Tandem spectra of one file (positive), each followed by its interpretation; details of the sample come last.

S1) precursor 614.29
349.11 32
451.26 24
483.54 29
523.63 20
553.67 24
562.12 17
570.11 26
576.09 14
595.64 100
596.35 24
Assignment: Best ion formula, uncertain: C29H40N7O8+. This spectrum alone may not be enough to confirm it. It comes off at 3706 s. CE 35.

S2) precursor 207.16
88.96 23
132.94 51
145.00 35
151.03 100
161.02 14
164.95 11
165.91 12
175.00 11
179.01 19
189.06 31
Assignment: Best ion formula, uncertain: C10H23O4+. This spectrum alone may not be enough to confirm it. It comes off at 3582 s. CE 35.

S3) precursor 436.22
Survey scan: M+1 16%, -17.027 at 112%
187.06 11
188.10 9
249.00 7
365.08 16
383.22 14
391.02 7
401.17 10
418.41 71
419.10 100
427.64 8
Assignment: Best ion formula, uncertain: C19H34NO10+. This spectrum alone may not be enough to confirm it. It comes off at 3038 s. CE 35.

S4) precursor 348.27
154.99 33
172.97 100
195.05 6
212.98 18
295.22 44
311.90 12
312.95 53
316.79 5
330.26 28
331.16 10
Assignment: Best ion formula, uncertain: C18H38NO5+. This spectrum alone may not be enough to confirm it. It comes off at 3698 s. CE 35.

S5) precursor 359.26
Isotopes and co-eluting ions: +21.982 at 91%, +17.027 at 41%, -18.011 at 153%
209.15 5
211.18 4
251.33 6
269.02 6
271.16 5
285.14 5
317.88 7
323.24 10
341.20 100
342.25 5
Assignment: Best ion formula, uncertain: C23H35O3+. This spectrum alone may not be enough to confirm it. It comes off at 4047 s. CE 35.

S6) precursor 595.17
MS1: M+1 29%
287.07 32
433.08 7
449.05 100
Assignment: Best ion formula, uncertain: C27H31O15+. This spectrum alone may not be enough to confirm it. Estimated probability 0.84. It comes off at 2704 s. CE 35.

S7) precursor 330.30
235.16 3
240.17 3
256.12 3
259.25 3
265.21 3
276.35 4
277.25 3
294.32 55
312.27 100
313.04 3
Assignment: Best ion formula, uncertain: C19H40NO3+. This spectrum alone may not be enough to confirm it. It comes off at 4046 s. CE 35.

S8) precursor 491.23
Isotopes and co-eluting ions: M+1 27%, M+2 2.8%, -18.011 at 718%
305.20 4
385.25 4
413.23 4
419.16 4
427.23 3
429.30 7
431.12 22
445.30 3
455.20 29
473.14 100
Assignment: Best ion formula, uncertain: C26H35O9+. This spectrum alone may not be enough to confirm it. It comes off at 2732 s. CE 35.

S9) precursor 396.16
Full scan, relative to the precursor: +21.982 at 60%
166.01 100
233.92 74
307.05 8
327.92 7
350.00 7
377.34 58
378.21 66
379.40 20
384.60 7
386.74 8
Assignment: Best ion formula, uncertain: C19H26NO8+. This spectrum alone may not be enough to confirm it. It comes off at 3460 s. CE 35.

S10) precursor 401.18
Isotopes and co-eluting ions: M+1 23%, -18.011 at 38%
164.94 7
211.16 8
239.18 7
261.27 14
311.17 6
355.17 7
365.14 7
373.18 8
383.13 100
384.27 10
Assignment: Best ion formula, uncertain: C19H29O9+. This spectrum alone may not be enough to confirm it. It comes off at 3006 s. CE 35.

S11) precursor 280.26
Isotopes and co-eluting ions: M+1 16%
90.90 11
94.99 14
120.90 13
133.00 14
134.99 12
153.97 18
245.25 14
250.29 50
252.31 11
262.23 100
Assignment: Best ion formula, uncertain: C18H34NO+. This spectrum alone may not be enough to confirm it. It comes off at 3956 s. CE 35.

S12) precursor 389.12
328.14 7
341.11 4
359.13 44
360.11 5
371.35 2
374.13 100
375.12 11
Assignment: Best ion formula, uncertain: C20H21O8+. This spectrum alone may not be enough to confirm it. It comes off at 4071 s. CE 35.

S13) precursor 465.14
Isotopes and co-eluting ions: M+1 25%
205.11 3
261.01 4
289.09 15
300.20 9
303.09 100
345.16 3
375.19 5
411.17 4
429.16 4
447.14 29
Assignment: Best ion formula, uncertain: C22H25O11+. This spectrum alone may not be enough to confirm it. Estimated probability 0.77. It comes off at 2937 s. CE 35.

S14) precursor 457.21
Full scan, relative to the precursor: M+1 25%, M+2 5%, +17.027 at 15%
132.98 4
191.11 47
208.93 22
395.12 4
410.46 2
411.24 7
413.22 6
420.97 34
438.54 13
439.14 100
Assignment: Best ion formula, uncertain: C22H33O10+. This spectrum alone may not be enough to confirm it. It comes off at 2999 s. CE 35.

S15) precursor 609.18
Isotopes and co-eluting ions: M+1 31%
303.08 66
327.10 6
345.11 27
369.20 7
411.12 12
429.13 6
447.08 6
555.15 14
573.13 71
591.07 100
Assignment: Best ion formula, uncertain: C28H33O15+. This spectrum alone may not be enough to confirm it. It comes off at 3055 s. CE 35.

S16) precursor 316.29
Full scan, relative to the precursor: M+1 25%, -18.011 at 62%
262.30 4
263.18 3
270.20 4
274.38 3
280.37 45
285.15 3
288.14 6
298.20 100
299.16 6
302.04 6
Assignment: Best ion formula, uncertain: C18H38NO3+. This spectrum alone may not be enough to confirm it. It comes off at 3919 s. CE 35.

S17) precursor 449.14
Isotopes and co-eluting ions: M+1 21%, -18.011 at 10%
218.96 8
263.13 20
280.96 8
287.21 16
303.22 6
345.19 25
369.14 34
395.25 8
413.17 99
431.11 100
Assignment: Best ion formula, uncertain: C22H25O10+. This spectrum alone may not be enough to confirm it. It comes off at 2788 s. CE 35.

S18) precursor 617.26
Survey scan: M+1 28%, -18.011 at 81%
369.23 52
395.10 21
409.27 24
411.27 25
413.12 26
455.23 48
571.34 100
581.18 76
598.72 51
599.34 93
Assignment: Best ion formula, uncertain: C30H42NaO12+. This spectrum alone may not be enough to confirm it. It comes off at 3548 s. CE 35.

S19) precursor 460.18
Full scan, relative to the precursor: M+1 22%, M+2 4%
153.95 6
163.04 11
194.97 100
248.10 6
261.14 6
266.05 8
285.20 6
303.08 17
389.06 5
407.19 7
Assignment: Best ion formula, uncertain: C20H30NO11+. This spectrum alone may not be enough to confirm it. It comes off at 3111 s. CE 35.

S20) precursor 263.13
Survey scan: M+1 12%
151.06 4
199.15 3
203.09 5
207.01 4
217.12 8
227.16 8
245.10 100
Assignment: Best ion formula, uncertain: C15H19O4+. This spectrum alone may not be enough to confirm it. It comes off at 2963 s. CE 35.

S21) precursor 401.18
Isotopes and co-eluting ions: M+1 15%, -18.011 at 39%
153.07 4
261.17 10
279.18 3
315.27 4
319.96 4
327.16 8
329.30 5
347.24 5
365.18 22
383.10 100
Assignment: Best ion formula, uncertain: C19H29O9+. This spectrum alone may not be enough to confirm it. It comes off at 3038 s. CE 35.

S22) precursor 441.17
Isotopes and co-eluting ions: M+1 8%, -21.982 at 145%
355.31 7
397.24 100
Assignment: Best ion formula, uncertain: C19H30NaO10+. This spectrum alone may not be enough to confirm it. It comes off at 3011 s. CE 35.

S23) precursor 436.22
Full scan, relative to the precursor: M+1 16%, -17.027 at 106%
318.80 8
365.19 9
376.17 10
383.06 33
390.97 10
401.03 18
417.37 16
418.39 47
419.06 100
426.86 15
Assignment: Best ion formula, uncertain: C19H34NO10+. This spectrum alone may not be enough to confirm it. It comes off at 3010 s. CE 35.

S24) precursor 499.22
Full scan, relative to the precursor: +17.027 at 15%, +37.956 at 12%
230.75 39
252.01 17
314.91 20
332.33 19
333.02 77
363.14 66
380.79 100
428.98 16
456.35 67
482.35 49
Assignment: Best ion formula, uncertain: C22H36NaO11+. This spectrum alone may not be enough to confirm it. It comes off at 2827 s. CE 35.

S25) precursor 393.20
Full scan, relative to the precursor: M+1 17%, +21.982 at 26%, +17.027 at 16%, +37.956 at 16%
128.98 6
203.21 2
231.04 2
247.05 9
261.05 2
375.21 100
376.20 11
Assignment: Best ion formula, uncertain: C20H29N2O6+. This spectrum alone may not be enough to confirm it. It comes off at 2741 s. CE 35.

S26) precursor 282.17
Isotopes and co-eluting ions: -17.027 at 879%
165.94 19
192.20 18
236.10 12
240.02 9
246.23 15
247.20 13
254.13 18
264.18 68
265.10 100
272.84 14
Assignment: Best ion formula, uncertain: C15H24NO4+. This spectrum alone may not be enough to confirm it. It comes off at 3424 s. CE 35.

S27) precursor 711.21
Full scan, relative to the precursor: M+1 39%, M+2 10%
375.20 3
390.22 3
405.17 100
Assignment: Best ion formula, uncertain: C32H39O18+. This spectrum alone may not be enough to confirm it. Estimated probability 0.53. It comes off at 3180 s. CE 35.

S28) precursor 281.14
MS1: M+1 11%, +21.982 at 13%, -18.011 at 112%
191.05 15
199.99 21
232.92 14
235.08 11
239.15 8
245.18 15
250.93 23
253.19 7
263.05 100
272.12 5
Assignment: Best ion formula, uncertain: C15H21O5+. This spectrum alone may not be enough to confirm it. It comes off at 2967 s. CE 35.

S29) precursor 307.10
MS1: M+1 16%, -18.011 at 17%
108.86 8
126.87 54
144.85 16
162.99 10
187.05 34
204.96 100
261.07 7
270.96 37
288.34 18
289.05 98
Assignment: Best ion formula, uncertain: C12H19O9+. This spectrum alone may not be enough to confirm it. It comes off at 3085 s. CE 35.

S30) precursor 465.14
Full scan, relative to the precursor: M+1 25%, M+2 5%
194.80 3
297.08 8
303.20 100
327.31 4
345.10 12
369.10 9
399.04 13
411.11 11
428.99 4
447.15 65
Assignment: Best ion formula, uncertain: C22H25O11+. This spectrum alone may not be enough to confirm it. It comes off at 2760 s. CE 35.

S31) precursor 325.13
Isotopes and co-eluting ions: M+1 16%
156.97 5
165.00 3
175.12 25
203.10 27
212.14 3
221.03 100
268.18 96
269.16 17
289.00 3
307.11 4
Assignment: Best ion formula, uncertain: C16H21O7+. This spectrum alone may not be enough to confirm it. It comes off at 3098 s. CE 35.

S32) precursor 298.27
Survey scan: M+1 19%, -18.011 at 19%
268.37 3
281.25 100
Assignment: Best ion formula, uncertain: C18H36NO2+. This spectrum alone may not be enough to confirm it. Estimated probability 0.81. It comes off at 4008 s. CE 35.

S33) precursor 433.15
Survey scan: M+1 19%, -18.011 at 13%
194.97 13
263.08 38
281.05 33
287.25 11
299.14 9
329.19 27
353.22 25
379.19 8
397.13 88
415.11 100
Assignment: Best ion formula, uncertain: C22H25O9+. This spectrum alone may not be enough to confirm it. It comes off at 3109 s. CE 35.

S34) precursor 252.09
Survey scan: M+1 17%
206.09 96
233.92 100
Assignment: Best ion formula, uncertain: C12H14NO5+. This spectrum alone may not be enough to confirm it. It comes off at 2693 s. CE 35.

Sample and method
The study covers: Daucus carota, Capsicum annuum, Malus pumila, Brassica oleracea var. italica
Instrument: LTQ-FT (Thermo Fisher Scientific)
Run details: organism: Citrus unshiu; tissue: peeled fruit; isolate: KDRI2022_SE62_KP010
Title: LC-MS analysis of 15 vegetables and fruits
